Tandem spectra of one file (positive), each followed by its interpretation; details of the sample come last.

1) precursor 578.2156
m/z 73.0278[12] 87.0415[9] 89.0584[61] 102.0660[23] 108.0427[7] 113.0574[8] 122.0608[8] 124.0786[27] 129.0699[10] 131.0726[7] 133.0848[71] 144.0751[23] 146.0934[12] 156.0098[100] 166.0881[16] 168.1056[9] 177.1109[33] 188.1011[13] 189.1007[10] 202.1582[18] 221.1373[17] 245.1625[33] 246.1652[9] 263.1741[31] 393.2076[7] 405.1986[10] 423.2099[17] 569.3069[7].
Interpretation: By mass alone: 144.0751 C5H10N3O2+, 89.0584 C4H9O2+, 73.0278 C3H5O2+. It comes off at 5.0 min.

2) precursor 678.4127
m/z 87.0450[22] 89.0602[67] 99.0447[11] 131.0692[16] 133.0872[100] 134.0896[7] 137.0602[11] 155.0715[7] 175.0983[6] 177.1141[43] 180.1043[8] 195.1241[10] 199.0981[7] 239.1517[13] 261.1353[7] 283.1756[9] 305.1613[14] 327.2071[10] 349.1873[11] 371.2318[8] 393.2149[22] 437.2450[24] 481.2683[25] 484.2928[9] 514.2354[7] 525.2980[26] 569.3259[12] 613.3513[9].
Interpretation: Not annotated. It comes off at 4.1 min.

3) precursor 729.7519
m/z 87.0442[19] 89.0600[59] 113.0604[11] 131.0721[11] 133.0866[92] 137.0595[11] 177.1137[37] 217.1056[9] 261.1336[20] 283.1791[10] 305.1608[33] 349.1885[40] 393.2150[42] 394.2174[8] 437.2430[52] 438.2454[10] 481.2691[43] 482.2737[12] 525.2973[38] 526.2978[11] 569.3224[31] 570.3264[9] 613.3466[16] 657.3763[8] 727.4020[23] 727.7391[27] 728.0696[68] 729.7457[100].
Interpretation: By mass alone: 137.0595 C8H9O2+, 89.0600 C4H9O2+, 87.0442 C4H7O2+. It comes off at 4.2 min.

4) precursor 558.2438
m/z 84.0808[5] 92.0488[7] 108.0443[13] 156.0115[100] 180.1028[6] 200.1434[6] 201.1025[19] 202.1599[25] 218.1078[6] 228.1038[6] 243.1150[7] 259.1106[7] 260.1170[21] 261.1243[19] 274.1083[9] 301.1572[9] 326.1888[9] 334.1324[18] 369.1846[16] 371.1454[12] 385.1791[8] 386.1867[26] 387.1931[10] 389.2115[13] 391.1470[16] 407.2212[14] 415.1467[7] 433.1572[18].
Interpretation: By mass alone: 108.0443 C6H6NO+, 92.0488 C6H6N+, 84.0808 C5H10N+. It comes off at 4.5 min.

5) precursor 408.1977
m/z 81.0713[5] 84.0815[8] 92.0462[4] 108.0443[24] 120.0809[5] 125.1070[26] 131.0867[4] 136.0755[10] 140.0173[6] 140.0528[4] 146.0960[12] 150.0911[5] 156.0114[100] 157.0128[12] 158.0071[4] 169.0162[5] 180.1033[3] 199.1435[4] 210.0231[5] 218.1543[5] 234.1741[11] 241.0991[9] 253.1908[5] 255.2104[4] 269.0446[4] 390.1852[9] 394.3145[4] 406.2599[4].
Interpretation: By mass alone: 146.0960 C10H12N+, 136.0755 C8H10NO+, 125.1070 C7H13N2+, 108.0443 C6H6NO+. It comes off at 4.6 min.

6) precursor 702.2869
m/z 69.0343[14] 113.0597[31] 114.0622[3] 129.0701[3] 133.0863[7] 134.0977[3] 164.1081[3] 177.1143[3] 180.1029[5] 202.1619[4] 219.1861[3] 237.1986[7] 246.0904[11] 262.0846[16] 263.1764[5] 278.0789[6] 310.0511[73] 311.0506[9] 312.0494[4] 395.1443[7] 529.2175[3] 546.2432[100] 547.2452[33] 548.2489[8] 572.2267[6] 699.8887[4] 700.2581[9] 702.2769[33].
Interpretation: By mass alone: 113.0597 C6H9O2+. It comes off at 4.5 min.

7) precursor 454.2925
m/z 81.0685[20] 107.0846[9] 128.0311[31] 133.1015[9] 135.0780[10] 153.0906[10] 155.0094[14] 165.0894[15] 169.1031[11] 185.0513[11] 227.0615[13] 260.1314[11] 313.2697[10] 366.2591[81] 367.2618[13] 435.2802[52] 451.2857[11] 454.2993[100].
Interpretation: Ion formula probably C21H45NO7P+. This scan alone may not settle the call. It comes off at 6.4 min.

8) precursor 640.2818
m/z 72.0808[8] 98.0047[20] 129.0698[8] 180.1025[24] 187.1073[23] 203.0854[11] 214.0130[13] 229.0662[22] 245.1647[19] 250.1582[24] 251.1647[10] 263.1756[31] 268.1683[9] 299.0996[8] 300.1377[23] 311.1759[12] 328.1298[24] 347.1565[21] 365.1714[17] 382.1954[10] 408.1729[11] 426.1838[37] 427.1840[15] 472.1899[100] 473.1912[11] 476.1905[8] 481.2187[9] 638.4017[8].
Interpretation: By mass alone: 129.0698 C10H9+, 72.0808 C4H10N+. It comes off at 4.8 min.

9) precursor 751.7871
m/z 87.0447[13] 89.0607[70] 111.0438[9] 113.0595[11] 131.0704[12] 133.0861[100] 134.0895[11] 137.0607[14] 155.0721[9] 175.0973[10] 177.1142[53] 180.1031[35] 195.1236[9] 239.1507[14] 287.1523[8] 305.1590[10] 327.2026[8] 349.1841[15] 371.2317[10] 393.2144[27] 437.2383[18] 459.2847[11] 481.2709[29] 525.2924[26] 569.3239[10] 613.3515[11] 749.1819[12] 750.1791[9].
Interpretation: By mass alone: 113.0595 C6H9O2+, 111.0438 C6H7O2+. It comes off at 4.3 min.

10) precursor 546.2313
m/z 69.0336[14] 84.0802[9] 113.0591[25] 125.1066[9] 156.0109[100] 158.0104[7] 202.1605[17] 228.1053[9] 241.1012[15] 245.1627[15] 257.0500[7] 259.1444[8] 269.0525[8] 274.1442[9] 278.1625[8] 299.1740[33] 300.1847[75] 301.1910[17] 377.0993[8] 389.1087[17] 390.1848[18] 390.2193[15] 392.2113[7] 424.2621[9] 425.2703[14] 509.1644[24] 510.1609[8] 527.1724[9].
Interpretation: By mass alone: 125.1066 C7H13N2+, 113.0591 C6H9O2+, 84.0802 C5H10N+, 69.0336 C4H5O+. It comes off at 4.6 min.

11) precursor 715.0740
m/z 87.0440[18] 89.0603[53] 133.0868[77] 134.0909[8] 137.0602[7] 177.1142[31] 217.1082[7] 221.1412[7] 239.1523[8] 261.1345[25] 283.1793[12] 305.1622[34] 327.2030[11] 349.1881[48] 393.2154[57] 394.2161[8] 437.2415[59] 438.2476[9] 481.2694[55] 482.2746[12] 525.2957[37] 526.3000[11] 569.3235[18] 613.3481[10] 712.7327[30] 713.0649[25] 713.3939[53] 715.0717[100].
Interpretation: By mass alone: 87.0440 C4H7O2+. It comes off at 4.2 min.

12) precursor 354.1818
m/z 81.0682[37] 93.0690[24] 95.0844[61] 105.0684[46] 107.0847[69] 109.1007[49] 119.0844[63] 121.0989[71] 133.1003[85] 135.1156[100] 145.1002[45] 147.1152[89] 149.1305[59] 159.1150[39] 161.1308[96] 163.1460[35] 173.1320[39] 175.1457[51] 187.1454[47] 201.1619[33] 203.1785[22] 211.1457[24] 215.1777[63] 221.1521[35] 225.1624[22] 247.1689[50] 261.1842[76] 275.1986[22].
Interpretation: Ranked ion formulas (unconfirmed): C18H29NO4P+, score 0.13. By mass alone: 173.1320 C13H17+, 163.1460 C12H19+, 161.1308 C12H17+, 159.1150 C12H15+, 149.1305 C11H17+, 147.1152 C11H15+, 145.1002 C11H13+, 135.1156 C10H15+, 133.1003 C10H13+, 119.0844 C9H11+, 109.1007 C8H13+, 107.0847 C8H11+, 105.0684 C8H9+, 95.0844 C7H11+, 93.0690 C7H9+. It comes off at 5.6 min.

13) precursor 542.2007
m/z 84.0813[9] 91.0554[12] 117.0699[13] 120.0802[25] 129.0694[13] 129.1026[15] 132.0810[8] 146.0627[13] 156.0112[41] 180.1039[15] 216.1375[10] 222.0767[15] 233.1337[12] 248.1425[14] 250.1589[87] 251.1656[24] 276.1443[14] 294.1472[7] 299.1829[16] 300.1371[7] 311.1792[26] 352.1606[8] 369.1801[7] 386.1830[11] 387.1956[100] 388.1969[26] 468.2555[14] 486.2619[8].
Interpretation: By mass alone: 129.0694 C10H9+, 120.0802 C8H10N+, 117.0699 C9H9+. It comes off at 4.5 min.

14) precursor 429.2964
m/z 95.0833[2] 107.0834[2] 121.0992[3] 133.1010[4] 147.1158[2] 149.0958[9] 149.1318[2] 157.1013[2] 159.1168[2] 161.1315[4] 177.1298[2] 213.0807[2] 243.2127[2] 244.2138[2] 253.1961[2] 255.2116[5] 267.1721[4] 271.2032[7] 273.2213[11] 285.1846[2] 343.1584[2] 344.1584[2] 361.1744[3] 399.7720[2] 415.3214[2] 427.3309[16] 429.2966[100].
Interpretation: Ion formula probably C27H41O4+. The call may need more than this one scan. It comes off at 6.8 min.

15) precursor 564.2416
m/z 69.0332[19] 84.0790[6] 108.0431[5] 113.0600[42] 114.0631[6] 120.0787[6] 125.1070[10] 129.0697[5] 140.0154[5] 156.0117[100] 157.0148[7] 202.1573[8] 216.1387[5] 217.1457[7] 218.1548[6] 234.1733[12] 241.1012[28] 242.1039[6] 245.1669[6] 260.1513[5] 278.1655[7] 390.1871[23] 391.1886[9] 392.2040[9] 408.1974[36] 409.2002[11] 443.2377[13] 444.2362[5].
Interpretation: By mass alone: 125.1070 C7H13N2+, 84.0790 C5H10N+, 69.0332 C4H5O+. It comes off at 4.6 min.

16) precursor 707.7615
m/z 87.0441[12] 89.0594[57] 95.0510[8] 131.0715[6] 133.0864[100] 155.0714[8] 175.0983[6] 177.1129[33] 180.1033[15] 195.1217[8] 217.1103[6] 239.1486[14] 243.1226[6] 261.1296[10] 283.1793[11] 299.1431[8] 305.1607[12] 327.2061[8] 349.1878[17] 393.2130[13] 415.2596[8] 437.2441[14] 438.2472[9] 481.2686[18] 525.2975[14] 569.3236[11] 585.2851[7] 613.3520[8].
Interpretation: By mass alone: 89.0594 C4H9O2+, 87.0441 C4H7O2+. It comes off at 4.2 min.

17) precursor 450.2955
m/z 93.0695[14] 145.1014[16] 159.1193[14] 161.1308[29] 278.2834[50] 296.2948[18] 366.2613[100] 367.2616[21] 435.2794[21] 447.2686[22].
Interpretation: Ion formula probably C22H45NO6P+. This scan alone may not settle the call. It comes off at 6.4 min.

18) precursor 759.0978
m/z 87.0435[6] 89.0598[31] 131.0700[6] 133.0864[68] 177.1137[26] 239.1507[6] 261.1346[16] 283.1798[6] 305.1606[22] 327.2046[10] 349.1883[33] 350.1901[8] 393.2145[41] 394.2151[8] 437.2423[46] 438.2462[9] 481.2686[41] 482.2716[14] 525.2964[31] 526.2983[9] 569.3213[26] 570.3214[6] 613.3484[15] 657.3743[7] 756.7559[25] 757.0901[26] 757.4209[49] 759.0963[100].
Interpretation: By mass alone: 131.0700 C6H11O3+, 89.0598 C4H9O2+, 87.0435 C4H7O2+. It comes off at 4.2 min.

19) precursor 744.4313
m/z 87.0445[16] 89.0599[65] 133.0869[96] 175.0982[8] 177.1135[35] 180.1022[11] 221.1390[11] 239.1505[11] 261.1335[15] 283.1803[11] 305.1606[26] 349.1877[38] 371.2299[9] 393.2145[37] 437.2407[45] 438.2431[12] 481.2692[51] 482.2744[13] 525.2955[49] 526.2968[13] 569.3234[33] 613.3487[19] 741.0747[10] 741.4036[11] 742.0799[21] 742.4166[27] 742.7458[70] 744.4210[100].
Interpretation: By mass alone: 89.0599 C4H9O2+. It comes off at 4.2 min.

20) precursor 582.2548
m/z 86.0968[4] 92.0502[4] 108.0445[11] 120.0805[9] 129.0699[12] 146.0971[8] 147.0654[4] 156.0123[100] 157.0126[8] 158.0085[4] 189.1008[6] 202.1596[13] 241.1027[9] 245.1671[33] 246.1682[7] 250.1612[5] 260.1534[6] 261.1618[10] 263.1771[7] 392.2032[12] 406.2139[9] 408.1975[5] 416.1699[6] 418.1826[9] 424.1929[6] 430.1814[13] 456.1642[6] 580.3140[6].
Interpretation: By mass alone: 120.0805 C8H10N+, 108.0445 C6H6NO+. It comes off at 4.4 min.

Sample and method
Organism: Homo sapiens
MS platform: maXis
Preparation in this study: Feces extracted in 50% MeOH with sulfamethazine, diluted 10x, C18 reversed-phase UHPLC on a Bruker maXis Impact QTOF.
This injection: extract: 50% methanol; material: feces; treatment: no buffer; clinical group: HIV infection with opioid and methamphetamine addiction; method: C18 RP-UHPLC, Bruker maXis Impact
Dataset: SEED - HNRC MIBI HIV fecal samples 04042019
